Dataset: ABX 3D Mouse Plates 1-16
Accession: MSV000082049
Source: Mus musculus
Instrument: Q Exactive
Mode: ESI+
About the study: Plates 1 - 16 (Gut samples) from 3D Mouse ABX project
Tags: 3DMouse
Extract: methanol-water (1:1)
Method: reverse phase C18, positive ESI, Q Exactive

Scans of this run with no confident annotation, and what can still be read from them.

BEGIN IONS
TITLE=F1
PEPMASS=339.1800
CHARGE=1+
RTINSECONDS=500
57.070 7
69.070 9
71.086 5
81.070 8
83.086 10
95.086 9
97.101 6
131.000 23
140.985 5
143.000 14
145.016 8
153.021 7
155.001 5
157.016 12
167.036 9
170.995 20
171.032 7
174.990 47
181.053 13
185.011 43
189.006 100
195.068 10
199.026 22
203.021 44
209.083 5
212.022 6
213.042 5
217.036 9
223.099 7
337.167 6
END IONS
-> Likely metal adduct ion.

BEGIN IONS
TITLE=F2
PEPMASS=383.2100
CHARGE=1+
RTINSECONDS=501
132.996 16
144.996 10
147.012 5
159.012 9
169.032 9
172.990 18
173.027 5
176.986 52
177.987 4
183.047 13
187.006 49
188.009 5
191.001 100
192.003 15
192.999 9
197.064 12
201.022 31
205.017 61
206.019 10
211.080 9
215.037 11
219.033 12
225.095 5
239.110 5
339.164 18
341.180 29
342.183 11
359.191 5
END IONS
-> Tentative formulas, best first: C17H35O7S+ (score 0.62, explains 72%). If right, neutral C17H34O7S, [M+H]+. Under C17H35O7S+: fragment formulas: 205.017 C7H9O5S+, 191.001 C6H7O5S+. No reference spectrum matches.

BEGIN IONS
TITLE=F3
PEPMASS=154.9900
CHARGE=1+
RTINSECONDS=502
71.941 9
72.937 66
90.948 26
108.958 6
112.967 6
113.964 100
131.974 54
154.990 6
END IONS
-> Likely inorganic or metal-containing ion.

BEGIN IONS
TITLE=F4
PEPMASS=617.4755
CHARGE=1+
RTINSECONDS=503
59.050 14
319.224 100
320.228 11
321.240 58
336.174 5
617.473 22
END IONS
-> Ion C36H66NaO6+, likely [M+Na]+ of C36H66O6; structure open.

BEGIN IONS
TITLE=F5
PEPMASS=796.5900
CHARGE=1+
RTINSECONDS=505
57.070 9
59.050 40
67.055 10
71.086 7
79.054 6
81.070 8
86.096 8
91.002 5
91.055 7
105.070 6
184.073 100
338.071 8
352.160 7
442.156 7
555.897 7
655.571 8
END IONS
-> Fragments with one fitting formula: 105.070 C8H9+, 91.055 C7H7+, 86.096 C5H12N+, 81.070 C6H9+, 71.086 C5H11+, 67.055 C5H7+, 59.050 C3H7O+, 57.070 C4H9+. Formula: undetermined. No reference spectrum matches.

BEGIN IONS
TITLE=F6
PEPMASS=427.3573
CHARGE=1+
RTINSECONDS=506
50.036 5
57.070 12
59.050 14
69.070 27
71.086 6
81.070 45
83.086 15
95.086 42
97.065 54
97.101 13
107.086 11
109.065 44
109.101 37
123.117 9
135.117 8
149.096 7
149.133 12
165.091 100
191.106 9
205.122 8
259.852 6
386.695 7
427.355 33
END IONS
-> Ion C29H47O2+, likely [M+H]+ of C29H46O2; structure open. Class: Steroids and steroid derivatives.
Possible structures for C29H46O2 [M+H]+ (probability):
9% Cholesta-3,5-dien-3-ol acetate, CC(=O)OC1=CC2=CCC3C(CCC4(C)C(C(C)CCCC(C)C)CCC34)C2(C)CC1
7% Stigmast-5-ene-3,7-dione, CCC(CCC(C)C1CCC2C3C(=O)C=C4CC(=O)CCC4(C)C3CCC12C)C(C)C
6% CC(C)CCCC(C)C1CCC2C3C(=O)C=C4C(C)(C)C(=O)CCC4(C)C3CCC12C
4% CC(C)CC(=O)CCC(C)C1CCC2C3C(C)CC4=CC(=O)CCC4(C)C3CCC12C
3% Stigmast-4-ene-3,6-dione, CCC(CCC(C)C1CCC2C3CC(=O)C4=CC(=O)CCC4(C)C3CCC12C)C(C)C
71% not listed

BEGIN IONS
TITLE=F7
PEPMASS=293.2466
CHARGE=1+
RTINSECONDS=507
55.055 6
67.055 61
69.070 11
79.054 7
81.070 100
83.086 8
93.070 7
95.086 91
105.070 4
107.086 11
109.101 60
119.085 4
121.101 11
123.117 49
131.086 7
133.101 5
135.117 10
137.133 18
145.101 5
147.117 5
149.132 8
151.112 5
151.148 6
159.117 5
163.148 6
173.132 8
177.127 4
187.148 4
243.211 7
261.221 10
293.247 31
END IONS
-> Losses from the precursor: CH4O to 261.221. A weak lead: FA 18:3 methyl ester, C19H32O2, [M+H]+.

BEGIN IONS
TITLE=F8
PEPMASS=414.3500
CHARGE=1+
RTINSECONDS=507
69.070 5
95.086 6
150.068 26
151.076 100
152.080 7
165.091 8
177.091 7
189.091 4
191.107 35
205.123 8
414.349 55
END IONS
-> Fragments with one fitting formula: 95.086 C7H11+. Tentative formulas, best first: C24H49NO2P+ (score 0.10, explains 92%). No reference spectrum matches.

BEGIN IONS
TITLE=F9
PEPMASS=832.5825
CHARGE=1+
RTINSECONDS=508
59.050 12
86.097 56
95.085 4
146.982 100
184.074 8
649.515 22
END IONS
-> Main product ions: 146.982 C2H5NaO4P+, 86.097 C5H12N+. Ion C46H84NNaO8P+, likely [M+Na]+ of C46H84NO8P; structure open. Class: Glycerophospholipids.

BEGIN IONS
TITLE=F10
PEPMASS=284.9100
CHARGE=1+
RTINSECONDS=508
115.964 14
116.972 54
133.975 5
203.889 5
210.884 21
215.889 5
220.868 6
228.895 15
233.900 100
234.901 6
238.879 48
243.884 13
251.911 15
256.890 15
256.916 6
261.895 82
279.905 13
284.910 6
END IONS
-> Likely inorganic or metal-containing ion.

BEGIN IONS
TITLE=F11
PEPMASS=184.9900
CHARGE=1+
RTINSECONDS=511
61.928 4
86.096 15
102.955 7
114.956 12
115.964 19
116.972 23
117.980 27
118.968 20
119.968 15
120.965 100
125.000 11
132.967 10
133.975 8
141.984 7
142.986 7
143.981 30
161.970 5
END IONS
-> Likely inorganic or metal-containing ion.

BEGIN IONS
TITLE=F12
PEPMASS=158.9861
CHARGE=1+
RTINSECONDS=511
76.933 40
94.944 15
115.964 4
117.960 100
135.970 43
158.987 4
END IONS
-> Likely inorganic or metal-containing ion.

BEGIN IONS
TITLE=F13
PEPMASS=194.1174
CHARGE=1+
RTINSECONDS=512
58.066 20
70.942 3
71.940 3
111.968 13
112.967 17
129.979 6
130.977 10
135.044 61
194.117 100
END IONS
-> Losses from the precursor: C3H9N to 135.044. Ion C11H16NO2+, likely [M]+ of C11H16NO2; structure open.
Possible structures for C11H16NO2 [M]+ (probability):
50% (4-carboxyphenyl)methyl-trimethylazanium, C[N+](C)(C)Cc1ccc(C(=O)O)cc1
50% not listed

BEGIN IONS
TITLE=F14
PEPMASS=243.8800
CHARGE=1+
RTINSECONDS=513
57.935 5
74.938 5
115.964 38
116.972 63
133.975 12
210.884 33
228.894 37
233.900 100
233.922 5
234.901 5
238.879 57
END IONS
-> Likely inorganic or metal-containing ion.

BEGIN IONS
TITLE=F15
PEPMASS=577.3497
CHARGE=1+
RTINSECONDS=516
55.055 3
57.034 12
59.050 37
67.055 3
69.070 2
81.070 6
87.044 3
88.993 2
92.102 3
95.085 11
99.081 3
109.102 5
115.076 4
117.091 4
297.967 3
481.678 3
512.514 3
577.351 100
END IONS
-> Tentative formulas, best first: C29H54O9P+ (score 0.76, explains 83%); C31H54KO7+ (score 0.08, explains 83%). If right, neutral C29H53O9P, [M+H]+. Under C29H54O9P+: peaks explained: 95.085 C7H11+, 59.050 C3H7O+, 57.034 C3H5O+. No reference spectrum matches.

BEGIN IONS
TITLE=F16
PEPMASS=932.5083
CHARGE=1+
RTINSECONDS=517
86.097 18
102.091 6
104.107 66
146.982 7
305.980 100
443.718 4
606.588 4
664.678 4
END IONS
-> Fragments with one fitting formula: 104.107 C5H14NO+, 102.091 C5H12NO+, 86.097 C5H12N+. Commonly read as 104.107 (choline), 86.097 (leucine or isoleucine immonium), though other structures fit. Formula: undetermined. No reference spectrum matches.
